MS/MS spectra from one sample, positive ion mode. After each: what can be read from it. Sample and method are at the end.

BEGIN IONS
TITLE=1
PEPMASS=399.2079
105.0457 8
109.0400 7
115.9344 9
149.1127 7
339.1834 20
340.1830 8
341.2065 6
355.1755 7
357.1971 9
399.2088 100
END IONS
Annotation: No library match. Formula: undetermined. Neutral losses: C2H2O to 357.1971. Fragments with one fitting formula: 109.0400 C5H5N2O+. Retention time: 2.8 min.

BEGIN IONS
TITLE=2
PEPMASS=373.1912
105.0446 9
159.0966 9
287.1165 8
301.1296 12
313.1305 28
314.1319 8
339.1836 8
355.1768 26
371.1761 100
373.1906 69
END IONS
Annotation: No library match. Ranked ion formulas (unconfirmed): C24H25N2O2+ 0.38; C15H35O6P2+ 0.10. Fragments with one fitting formula: 105.0446 C6H5N2+. Retention time: 2.8 min.

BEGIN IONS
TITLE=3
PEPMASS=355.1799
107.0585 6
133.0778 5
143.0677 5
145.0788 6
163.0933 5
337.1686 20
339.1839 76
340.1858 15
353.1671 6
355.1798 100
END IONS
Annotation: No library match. Ranked ion formulas (unconfirmed): C17H28N2O4P+ 0.12. Neutral losses: H2O to 337.1686. Retention time: 2.8 min.

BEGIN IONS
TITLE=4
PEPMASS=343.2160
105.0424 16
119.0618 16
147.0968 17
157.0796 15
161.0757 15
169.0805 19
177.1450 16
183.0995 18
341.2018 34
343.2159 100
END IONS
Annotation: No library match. Formula: undetermined. Retention time: 2.9 min.

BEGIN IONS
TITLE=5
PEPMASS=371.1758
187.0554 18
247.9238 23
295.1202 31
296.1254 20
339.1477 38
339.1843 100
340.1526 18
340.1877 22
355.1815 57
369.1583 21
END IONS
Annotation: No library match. Formula: undetermined. Neutral losses: CH4O to 339.1477. Retention time: 3.0 min.

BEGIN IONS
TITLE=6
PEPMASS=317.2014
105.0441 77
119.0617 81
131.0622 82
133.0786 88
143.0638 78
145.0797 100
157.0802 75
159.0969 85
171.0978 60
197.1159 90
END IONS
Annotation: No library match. Formula: undetermined. Fragments with one fitting formula: 105.0441 C6H5N2+. Retention time: 3.0 min.

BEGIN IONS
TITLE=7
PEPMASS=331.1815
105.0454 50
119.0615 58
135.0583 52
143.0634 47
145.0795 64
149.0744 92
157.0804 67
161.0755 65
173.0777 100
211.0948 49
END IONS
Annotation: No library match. Formula: undetermined. Retention time: 3.0 min.

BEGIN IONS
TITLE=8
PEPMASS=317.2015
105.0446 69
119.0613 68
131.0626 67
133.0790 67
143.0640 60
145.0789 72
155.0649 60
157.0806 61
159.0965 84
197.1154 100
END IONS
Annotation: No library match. Formula: undetermined. Fragments with one fitting formula: 105.0446 C6H5N2+. Retention time: 3.0 min.

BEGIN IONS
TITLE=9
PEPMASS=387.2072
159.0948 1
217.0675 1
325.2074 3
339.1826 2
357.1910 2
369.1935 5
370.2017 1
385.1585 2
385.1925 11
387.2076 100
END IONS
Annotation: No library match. Formula: undetermined. Retention time: 3.0 min.

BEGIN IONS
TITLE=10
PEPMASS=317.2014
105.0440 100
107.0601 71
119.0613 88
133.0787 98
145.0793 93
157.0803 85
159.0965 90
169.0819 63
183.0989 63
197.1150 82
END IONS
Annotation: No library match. Formula: undetermined. Fragments with one fitting formula: 107.0601 C6H7N2+. Retention time: 3.0 min.

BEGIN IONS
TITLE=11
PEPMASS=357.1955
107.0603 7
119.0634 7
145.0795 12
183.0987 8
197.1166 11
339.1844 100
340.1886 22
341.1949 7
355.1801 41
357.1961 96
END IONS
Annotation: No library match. Ranked ion formulas (unconfirmed): C24H25N2O+ 0.56. Top candidate: [M+H]+ of C24H24N2O. Assuming C24H25N2O+: fragments: 339.1844 C24H23N2+, 107.0603 C6H7N2+. Neutral losses: H2O to 339.1844. Retention time: 3.0 min.

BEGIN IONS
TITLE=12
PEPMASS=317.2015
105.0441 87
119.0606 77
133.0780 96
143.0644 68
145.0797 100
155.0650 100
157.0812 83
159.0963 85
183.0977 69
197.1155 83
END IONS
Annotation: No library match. Formula: undetermined. Fragments with one fitting formula: 119.0606 C7H7N2+, 105.0441 C6H5N2+. Retention time: 3.0 min.

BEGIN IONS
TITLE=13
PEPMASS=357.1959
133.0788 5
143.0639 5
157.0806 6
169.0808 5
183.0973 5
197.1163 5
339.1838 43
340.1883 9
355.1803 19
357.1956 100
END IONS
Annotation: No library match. Ranked ion formulas (unconfirmed): C16H29N4O3S+ 0.13. Neutral losses: H2O to 339.1838. Retention time: 3.1 min.

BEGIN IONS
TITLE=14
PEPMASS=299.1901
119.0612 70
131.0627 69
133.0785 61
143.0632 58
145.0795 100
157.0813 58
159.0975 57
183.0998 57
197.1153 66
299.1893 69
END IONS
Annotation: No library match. Formula: undetermined. Retention time: 3.1 min.

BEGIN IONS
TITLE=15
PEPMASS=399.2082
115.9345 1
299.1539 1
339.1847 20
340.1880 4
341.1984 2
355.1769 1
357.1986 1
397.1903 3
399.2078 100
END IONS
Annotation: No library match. Ranked ion formulas (unconfirmed): C26H27N2O2+ 0.19; C22H33NaO3P+ 0.10. Retention time: 3.1 min.

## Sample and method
Source: Sarcophyton glaucum
MS platform: maXis
Extract: dichloromethane-methanol (1:1)
Latitude and longitude as deposited: 7.18 N, 134.36 E
Material: soft coral tissue, dried
Method: C18 reverse phase, ESI positive, maXis
Genotype: clade F
Project: Sarcophyton coral samples from Palau
